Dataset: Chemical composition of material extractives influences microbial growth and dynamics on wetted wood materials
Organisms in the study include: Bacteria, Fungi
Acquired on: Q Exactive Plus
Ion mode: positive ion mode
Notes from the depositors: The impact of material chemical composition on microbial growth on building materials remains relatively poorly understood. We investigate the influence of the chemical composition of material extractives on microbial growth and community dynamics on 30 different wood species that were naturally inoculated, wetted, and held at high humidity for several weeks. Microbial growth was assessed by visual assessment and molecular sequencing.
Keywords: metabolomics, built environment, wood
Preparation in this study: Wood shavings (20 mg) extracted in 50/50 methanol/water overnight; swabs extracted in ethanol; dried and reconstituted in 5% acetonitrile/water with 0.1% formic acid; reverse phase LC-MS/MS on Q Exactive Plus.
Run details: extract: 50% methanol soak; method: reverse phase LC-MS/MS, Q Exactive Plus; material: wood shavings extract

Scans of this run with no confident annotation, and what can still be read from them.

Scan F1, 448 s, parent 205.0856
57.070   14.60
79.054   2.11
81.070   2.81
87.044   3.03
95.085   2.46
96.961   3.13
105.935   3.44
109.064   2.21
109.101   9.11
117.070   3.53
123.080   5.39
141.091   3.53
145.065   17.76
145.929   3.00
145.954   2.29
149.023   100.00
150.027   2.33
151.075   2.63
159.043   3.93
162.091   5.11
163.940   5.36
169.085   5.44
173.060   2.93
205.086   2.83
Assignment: Tentatively Monobutyl phthalate, CCCCOC(=O)c1ccccc1C(=O)O (C12H14O4, [M+H-H2O]+). Estimated probability 0.62.
Structure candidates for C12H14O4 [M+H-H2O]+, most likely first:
- 0.62 Monobutyl phthalate, CCCCOC(=O)c1ccccc1C(=O)O
- 0.38 none of these
Peak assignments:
- 205.086 C12H13O3+ (precursor)
- 149.023 C8H5O3+ loss of C4H8
- 145.065 C10H9O+ loss of C2H4O2
- 123.080 C8H11O+ loss of C4H2O2
- 57.070 C4H9+

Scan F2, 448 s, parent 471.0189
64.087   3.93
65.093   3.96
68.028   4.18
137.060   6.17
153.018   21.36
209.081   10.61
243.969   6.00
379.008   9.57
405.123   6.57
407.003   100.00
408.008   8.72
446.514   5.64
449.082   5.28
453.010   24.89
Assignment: Best ion formula, uncertain: C21H11O13+. Estimated probability 0.89.
Structure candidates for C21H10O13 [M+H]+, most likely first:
- 0.28 Flavogallonic acid, O=C(O)c1cc(O)c(O)c(O)c1-c1c(O)c(O)c2oc(=O)c3cc(O)c(O)c4oc(=O)c1c2c43
- 0.18 Valoneic acid dilactone, O=C(O)c1cc(O)c(O)c(O)c1Oc1cc2c(=O)oc3c(O)c(O)cc4c(=O)oc(c1O)c2c34
- 0.08 O=C(O)c1cc(O)c(O)c(O)c1Oc1c(O)cc2c(=O)oc3c(O)c(O)cc4c(=O)oc1c2c34
- 0.07 O=C(O)c1cc(O)c(Oc2cc3c(=O)oc4c(O)c(O)cc5c(=O)oc(c2O)c3c45)c(O)c1O
- 0.06 Sanguisorbic acid dilactone, O=C(O)c1cc(O)c(O)c(Oc2c(O)c(=O)c3oc(O)c4cc(O)c(=O)c5oc(O)c2c3c45)c1
- 0.33 none of these

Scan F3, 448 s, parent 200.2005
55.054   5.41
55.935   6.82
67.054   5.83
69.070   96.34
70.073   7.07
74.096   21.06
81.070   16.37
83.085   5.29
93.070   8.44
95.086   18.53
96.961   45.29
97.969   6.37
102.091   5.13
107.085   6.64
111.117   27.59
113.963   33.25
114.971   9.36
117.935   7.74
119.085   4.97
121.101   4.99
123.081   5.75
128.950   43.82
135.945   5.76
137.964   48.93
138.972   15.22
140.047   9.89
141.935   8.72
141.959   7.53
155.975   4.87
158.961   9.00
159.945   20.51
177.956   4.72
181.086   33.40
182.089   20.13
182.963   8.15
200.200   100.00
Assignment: Best ion formula, uncertain: C12H26NO+. The call may need more than this one scan.

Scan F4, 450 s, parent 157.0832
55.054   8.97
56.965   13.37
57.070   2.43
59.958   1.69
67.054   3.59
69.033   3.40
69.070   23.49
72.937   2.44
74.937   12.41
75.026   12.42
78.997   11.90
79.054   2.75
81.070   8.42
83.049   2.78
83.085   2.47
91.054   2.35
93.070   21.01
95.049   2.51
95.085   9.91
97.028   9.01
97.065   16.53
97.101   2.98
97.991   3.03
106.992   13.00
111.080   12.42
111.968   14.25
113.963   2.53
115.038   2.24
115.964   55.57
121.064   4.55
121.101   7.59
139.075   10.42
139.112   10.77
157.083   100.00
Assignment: Composition C6H14NaO3+; not identified further. This ion alone may not settle the call. Much of the strong signal is not assigned to this ion.

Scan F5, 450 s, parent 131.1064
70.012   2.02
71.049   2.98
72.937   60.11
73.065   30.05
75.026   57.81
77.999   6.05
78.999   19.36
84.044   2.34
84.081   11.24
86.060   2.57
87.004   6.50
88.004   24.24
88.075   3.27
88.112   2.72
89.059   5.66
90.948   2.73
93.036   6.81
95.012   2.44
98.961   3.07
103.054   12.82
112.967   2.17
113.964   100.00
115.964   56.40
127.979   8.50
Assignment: Low-mass fragments fit 89.059 C4H9O2+, 84.081 C5H10N+.

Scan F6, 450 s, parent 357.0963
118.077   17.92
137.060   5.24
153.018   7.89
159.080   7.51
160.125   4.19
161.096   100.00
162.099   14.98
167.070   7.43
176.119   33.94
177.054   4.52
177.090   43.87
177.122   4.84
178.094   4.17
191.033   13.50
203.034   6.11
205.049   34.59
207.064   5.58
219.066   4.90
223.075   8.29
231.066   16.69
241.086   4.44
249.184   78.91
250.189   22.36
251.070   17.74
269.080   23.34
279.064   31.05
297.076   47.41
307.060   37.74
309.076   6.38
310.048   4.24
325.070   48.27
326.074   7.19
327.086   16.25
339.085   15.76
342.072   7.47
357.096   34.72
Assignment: Likely formula C19H16O7 ([M+H]+, ion C19H17O7+). Estimated probability 0.87.
Peak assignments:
- 357.096 C19H17O7+ (precursor)
- 339.085 C19H15O6+ loss of H2O
- 327.086 C18H15O6+ loss of CH2O
- 325.070 C18H13O6+ loss of CH4O
- 309.076 C18H13O5+ loss of CH4O2
- 307.060 C18H11O5+ loss of CH6O2
- 297.076 C17H13O5+ loss of C2H4O2
- 279.064 C17H11O4+ loss of C2H6O3
- 269.080 C16H13O4+ loss of C3H4O3
- 251.070 C16H11O3+
- 241.086 C15H13O3+
- 231.066 C13H11O4+
- 223.075 C15H11O2+
- 219.066 C12H11O4+
- 207.064 C11H11O4+
- 205.049 C11H9O4+
- 203.034 C11H7O4+
- 191.033 C10H7O4+
- 177.090 C11H13O2+
- 177.054 C10H9O3+
- 167.070 C9H11O3+
- 161.096 C11H13O+
- 159.080 C11H11O+
- 153.018 C7H5O4+
- 137.060 C8H9O2+
- 118.077 C9H10+•

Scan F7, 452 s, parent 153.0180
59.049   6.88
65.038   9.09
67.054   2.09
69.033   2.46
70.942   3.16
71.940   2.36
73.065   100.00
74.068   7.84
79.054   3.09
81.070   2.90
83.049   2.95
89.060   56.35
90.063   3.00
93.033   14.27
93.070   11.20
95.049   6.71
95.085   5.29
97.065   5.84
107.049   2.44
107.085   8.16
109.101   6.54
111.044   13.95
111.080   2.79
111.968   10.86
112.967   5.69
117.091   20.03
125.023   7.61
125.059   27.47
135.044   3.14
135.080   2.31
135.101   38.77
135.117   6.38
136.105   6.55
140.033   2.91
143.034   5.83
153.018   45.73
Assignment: Best ion formula, uncertain: C7H5O4+. Much of the strong signal is not assigned to this ion.

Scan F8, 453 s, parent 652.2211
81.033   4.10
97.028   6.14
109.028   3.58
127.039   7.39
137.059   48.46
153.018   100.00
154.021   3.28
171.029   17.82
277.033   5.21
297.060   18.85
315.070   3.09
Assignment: Best ion formula, uncertain: C30H38NO15+. Estimated probability 0.51.
Peak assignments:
- 297.060 C13H13O8+
- 277.033 C13H9O7+
- 171.029 C7H7O5+
- 153.018 C7H5O4+
- 137.059 C8H9O2+
- 127.039 C6H7O3+
- 97.028 C5H5O2+
- 81.033 C5H5O+

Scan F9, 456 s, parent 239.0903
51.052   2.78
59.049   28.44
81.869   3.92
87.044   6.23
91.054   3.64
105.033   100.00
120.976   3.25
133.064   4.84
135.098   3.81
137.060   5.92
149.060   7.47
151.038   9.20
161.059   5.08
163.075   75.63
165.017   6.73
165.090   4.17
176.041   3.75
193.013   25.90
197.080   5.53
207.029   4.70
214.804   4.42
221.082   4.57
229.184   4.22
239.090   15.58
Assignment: Best ion formula, uncertain: C12H15O5+. A better scan would help confirm this. Estimated probability 0.85.
Peak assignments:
- 239.090 C12H15O5+ (precursor)
- 197.080 C10H13O4+ loss of C2H2O
- 165.017 C8H5O4+ loss of C4H10O
- 163.075 C10H11O2+ loss of C2H4O3
- 161.059 C10H9O2+ loss of C2H6O3
- 151.038 C8H7O3+ loss of C4H8O2
- 149.060 C9H9O2+ loss of C3H6O3
- 137.060 C8H9O2+
- 133.064 C9H9O+
- 105.033 C7H5O+
- 87.044 C4H7O2+
- 59.049 C3H7O+

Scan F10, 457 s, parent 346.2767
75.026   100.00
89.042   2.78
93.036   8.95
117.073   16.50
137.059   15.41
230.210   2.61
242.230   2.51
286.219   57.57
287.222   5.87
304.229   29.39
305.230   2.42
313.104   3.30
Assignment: Formula candidates: C19H40NO2S+, score 0.29. Precursor loses C3H6 to 304.229.

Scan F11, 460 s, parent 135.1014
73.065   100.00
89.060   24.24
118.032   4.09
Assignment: Likely 2-(2-Ethoxyethoxy)ethanol, CCOCCOCCO (C6H14O3, [M+H]+). Class: Organooxygen compounds. Estimated probability 0.80.
Structure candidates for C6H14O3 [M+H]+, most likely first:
- 0.80 2-(2-Ethoxyethoxy)ethanol, CCOCCOCCO
- 0.20 none of these
Peak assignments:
- 89.060 C4H9O2+ loss of C2H6O
- 73.065 C4H9O+ from *CCOCC

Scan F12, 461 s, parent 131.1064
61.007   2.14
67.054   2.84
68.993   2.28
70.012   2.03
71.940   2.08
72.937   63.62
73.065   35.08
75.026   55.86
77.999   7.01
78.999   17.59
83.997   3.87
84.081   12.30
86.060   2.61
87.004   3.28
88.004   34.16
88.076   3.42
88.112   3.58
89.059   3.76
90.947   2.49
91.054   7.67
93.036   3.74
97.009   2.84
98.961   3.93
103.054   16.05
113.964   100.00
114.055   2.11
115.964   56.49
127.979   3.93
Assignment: Low-mass fragments fit 84.081 C5H10N+.

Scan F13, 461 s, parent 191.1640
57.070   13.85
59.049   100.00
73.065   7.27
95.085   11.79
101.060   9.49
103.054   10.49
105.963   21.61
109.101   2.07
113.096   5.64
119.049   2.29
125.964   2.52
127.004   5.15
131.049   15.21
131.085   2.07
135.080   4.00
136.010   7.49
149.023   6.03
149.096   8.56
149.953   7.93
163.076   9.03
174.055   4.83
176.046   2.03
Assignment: Likely formula C10H22O3 ([M+H]+, ion C10H23O3+). Class: Organooxygen compounds. Estimated probability 0.86.
Structure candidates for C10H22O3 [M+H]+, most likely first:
- 0.20 1-(1-butoxypropan-2-yloxy)propan-2-ol, CCCCOCC(C)OCC(C)O
- 0.04 2-(2-butoxypropoxy)propan-1-ol, CCCCOC(C)COC(C)CO
- 0.76 none of these
Peak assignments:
- 113.096 C7H13O+ loss of C3H10O2
- 101.060 C5H9O2+ loss of C5H14O
- 95.085 C7H11+ loss of C3H12O3
- 73.065 C4H9O+
- 59.049 C3H7O+
- 57.070 C4H9+

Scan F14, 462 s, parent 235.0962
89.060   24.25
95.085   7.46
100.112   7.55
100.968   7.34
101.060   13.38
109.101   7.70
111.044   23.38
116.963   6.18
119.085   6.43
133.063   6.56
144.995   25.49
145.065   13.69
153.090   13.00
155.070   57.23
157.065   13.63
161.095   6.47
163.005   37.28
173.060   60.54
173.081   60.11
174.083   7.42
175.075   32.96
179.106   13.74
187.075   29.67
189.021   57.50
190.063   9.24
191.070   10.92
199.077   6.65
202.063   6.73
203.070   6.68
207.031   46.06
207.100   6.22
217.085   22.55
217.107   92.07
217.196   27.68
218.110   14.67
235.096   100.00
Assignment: Likely formula C13H14O4 ([M+H]+, ion C13H15O4+).

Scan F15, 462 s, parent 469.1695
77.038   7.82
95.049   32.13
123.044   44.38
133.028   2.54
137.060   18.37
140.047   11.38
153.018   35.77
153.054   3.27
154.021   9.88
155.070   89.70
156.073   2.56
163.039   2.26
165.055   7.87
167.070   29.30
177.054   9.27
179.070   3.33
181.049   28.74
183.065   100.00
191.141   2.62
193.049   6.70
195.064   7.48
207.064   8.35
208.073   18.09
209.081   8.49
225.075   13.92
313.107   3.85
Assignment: Likely formula C22H28O11 ([M+H]+, ion C22H29O11+). Estimated probability 0.83.
Peak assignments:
- 225.075 C11H13O5+
- 209.081 C11H13O4+
- 208.073 C11H12O4+•
- 207.064 C11H11O4+
- 195.064 C10H11O4+
- 193.049 C10H9O4+
- 183.065 C9H11O4+
- 181.049 C9H9O4+
- 177.054 C10H9O3+
- 167.070 C9H11O3+
- 165.055 C9H9O3+
- 155.070 C8H11O3+
- 153.018 C7H5O4+
- 140.047 C7H8O3+•
- 137.060 C8H9O2+
- 123.044 C7H7O2+
- 95.049 C6H7O+
- 77.038 C6H5+
